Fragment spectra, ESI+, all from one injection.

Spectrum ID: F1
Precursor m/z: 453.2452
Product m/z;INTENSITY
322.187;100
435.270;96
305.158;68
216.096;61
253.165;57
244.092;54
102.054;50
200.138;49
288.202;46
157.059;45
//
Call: Small ions: 102.054 C4H8NO2+. Observed at 4.0 min.

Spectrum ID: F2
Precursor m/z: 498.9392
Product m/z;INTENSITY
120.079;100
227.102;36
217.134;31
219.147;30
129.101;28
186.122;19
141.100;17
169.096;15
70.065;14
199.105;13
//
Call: Small ions: 120.079 C8H10N+, 70.065 C4H8N+. Possible markers: 120.079 (phenylalanine immonium). Observed at 4.3 min.

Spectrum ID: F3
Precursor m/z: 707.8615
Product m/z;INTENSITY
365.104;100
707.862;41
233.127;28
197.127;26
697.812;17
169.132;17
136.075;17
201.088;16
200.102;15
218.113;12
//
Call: Not annotated. Observed at 3.7 min.

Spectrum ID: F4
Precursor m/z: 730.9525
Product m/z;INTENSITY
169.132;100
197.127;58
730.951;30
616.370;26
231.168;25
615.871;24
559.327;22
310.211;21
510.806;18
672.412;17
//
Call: Not annotated. Observed at 4.9 min.

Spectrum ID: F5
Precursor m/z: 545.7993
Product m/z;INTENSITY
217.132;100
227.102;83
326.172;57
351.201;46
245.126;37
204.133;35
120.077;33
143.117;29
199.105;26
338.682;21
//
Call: Unknown. Observed at 4.2 min.

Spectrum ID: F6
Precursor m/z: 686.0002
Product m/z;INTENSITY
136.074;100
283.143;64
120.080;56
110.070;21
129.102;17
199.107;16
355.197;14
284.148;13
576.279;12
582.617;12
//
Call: Small ions: 129.102 C6H13N2O+, 120.080 C8H10N+. Possible markers: 120.080 (phenylalanine immonium). Observed at 3.8 min.

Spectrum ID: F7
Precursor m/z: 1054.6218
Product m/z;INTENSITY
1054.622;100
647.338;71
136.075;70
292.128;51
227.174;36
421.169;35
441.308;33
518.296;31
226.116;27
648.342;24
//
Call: No annotation. Observed at 5.1 min.

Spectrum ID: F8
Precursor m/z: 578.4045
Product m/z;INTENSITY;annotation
578.403;100;C33H56NO7+ (precursor)
255.210;15;C19H27+
560.394;11;C33H54NO6+ (loss of H2O)
404.727;10;
161.131;5;C12H17+
390.729;4;
435.273;4;C25H39O6+
231.168;4;
342.202;4;
405.226;4;C23H33O6+
//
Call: Best ion formula, uncertain: C33H56NO7+. Observed at 4.6 min.
Chance of each structure: CC1CCC2(NC1)OC1CC3C4CCC5CC(OC6OC(CO)C(O)C(O)C6O)CCC5(C)C4CCC3(C)C1C2C as [M+H]+ (0.23) | Capsicastrine, CC1CCC(C(C)C2C(O)CC3C4CC=C5CC(OC6OC(CO)C(O)C(O)C6O)CCC5(C)C4CCC32C)NC1 as [M+H]+ (0.13) | Jurubin, CC(CCC1(O)OC2CC3C4CCC5CC(N)CCC5(C)C4CCC3(C)C2C1C)COC1OC(CO)C(O)C(O)C1O as [M+H-H2O]+ (0.08) | something else (0.56)

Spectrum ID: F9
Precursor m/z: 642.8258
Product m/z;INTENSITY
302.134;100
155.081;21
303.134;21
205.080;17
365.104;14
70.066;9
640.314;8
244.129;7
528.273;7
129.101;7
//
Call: Small ions: 70.066 C4H8N+. Observed at 3.7 min.

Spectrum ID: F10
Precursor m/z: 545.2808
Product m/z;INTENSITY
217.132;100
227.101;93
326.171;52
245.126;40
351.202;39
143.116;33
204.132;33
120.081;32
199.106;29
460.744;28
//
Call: Small ions: 120.081 C8H10N+. Possible markers: 120.081 (phenylalanine immonium). Observed at 4.2 min.

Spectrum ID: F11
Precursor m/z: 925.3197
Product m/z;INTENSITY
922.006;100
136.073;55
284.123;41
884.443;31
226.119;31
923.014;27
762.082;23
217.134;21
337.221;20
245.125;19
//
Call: No confident match or formula. Observed at 5.0 min.

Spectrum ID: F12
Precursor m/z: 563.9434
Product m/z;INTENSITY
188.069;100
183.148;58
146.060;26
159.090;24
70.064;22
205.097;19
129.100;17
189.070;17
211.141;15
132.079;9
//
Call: Small ions: 70.064 C4H8N+. Possible markers: 70.064 (proline immonium). Observed at 4.2 min.

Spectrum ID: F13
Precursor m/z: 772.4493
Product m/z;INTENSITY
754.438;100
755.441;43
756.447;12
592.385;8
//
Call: Likely formula C39H65NO14 ([M+H]+, ion C39H66NO14+). Observed at 3.8 min.

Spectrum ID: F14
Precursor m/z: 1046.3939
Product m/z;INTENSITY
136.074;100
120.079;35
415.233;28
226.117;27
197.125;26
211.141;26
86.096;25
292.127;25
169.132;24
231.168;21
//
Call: Small ions: 86.096 C5H12N+. Possible markers: 86.096 (leucine or isoleucine immonium). Observed at 5.1 min.

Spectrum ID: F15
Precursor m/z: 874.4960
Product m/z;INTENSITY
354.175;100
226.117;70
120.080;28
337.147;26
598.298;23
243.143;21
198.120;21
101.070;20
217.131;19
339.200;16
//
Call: Small ions: 120.080 C8H10N+, 101.070 C4H9N2O+. Possible markers: 120.080 (phenylalanine immonium). Observed at 4.8 min.

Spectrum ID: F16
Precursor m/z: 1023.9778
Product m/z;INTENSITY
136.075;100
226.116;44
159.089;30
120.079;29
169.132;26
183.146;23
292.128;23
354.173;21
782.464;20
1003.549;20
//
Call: No confident match or formula. Observed at 5.1 min.

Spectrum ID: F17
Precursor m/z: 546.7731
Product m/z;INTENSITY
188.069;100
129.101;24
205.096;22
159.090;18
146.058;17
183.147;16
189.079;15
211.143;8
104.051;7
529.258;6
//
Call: No confident match or formula. Observed at 4.1 min.

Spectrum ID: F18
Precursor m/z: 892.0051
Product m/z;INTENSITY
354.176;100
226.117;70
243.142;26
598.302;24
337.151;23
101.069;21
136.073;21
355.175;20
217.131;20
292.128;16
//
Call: Small ions: 101.069 C4H9N2O+. Observed at 4.8 min.

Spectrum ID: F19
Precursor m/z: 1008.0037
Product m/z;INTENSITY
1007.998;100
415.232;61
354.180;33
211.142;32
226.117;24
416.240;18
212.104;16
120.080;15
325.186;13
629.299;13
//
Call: Small ions: 120.080 C8H10N+. Possible markers: 120.080 (phenylalanine immonium). Observed at 4.4 min.

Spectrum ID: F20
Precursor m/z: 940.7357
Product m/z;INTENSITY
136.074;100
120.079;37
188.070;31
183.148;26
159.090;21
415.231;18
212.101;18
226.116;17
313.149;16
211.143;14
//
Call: No confident match or formula. Observed at 5.1 min.

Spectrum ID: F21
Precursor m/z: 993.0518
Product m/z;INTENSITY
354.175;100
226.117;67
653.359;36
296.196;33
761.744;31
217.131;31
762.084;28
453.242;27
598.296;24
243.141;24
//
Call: No annotation. Observed at 4.9 min.

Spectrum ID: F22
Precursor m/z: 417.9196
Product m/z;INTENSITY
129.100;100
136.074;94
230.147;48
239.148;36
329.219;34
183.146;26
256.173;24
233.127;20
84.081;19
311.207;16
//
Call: Small ions: 84.081 C5H10N+. Possible markers: 84.081 (lysine or pipecolate immonium). Observed at 4.0 min.

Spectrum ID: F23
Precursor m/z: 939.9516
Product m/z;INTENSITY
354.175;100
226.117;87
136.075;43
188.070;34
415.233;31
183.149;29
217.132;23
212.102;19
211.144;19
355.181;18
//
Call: No annotation. Observed at 4.8 min.

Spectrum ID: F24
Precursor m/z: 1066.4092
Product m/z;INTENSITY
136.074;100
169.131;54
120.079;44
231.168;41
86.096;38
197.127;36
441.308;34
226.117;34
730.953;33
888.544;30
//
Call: Small ions: 120.079 C8H10N+, 86.096 C5H12N+. Possible markers: 120.079 (phenylalanine immonium), 86.096 (leucine or isoleucine immonium). Observed at 5.1 min.

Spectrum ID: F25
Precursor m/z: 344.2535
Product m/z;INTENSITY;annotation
86.096;100;C5H12N+
199.179;47;C11H23N2O+
231.169;14;C11H23N2O3+
87.099;13;
145.048;11;C6H9O4+
85.027;6;C4H5O2+
97.026;6;
69.072;6;
//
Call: [M+H]+ of C17H33N3O4; a weak lead is Leu-Ile-Val, CCC(C)C(NC(=O)C(N)CC(C)C)C(=O)NC(C(=O)O)C(C)C or something close to it. Observed at 3.5 min.
Chance of each structure for C17H33N3O4 [M+H]+: Ile-Ile-Val, CCC(C)C(N)C(=O)NC(C(=O)NC(C(=O)O)C(C)C)C(C)CC (0.18) | Leu-Ile-Val, CCC(C)C(NC(=O)C(N)CC(C)C)C(=O)NC(C(=O)O)C(C)C (0.07) | Ile-Leu-Val, CCC(C)C(N)C(=O)NC(CC(C)C)C(=O)NC(C(=O)O)C(C)C (0.07) | Leu-Leu-Val, CC(C)CC(N)C(=O)NC(CC(C)C)C(=O)NC(C(=O)O)C(C)C (0.05) | something else (0.63)

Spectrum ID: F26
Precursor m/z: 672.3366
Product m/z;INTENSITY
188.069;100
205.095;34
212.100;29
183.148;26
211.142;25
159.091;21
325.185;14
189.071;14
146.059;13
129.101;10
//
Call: No annotation. Observed at 4.4 min.

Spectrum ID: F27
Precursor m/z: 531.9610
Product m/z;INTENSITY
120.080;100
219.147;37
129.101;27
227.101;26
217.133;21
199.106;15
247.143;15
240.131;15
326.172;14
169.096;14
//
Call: Small ions: 120.080 C8H10N+. Possible markers: 120.080 (phenylalanine immonium). Observed at 4.4 min.

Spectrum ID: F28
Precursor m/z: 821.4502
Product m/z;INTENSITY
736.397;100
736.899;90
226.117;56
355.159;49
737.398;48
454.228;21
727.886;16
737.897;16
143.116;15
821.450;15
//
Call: No annotation. Observed at 4.7 min.

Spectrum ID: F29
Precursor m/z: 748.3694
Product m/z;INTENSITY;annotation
415.232;100;
211.142;76;C11H19N2O2+
183.147;72;C10H19N2O+
188.069;67;
205.095;59;C11H13N2O2+
212.101;49;C9H14N3O3+
86.095;32;C5H12N+
318.180;29;
416.235;29;
546.275;22;
//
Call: [M+H]+ of C35H53N7O9S; a weak lead is CSCCC(NC(=O)C(NC(=O)C(N)C(C)O)C(C)O)C(=O)N1CCCC1C(=O)NC(CC(C)C)C(=O)NC(Cc1c[nH]c2ccccc12)C(=O)O or something close to it. Observed at 4.4 min.
Chance of each structure for C35H53N7O9S [M+H]+: CSCCC(NC(=O)C(NC(=O)C(N)C(C)O)C(C)O)C(=O)N1CCCC1C(=O)NC(CC(C)C)C(=O)NC(Cc1c[nH]c2ccccc12)C(=O)O (0.52) | CCC(C)C(NC(=O)C1CCCN1C(=O)C(CCSC)NC(=O)C(NC(=O)C(N)C(C)O)C(C)O)C(=O)NC(Cc1c[nH]c2ccccc12)C(=O)O (in silico) (0.05) | something else (0.43)

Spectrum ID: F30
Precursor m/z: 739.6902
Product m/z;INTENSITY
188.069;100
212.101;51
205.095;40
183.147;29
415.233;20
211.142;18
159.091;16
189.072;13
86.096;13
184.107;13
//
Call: Small ions: 86.096 C5H12N+. Observed at 4.4 min.

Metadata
Source given for the study: food metagenome
Mass spectrometer: maXis
Material: Bechamel Lasagna
Extract: ethanol-water (19:1)
Food source: complex
Method: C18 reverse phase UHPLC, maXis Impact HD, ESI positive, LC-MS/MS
Project: GFOP - Food - Italy - Italy plate1
Keywords: food, Italy
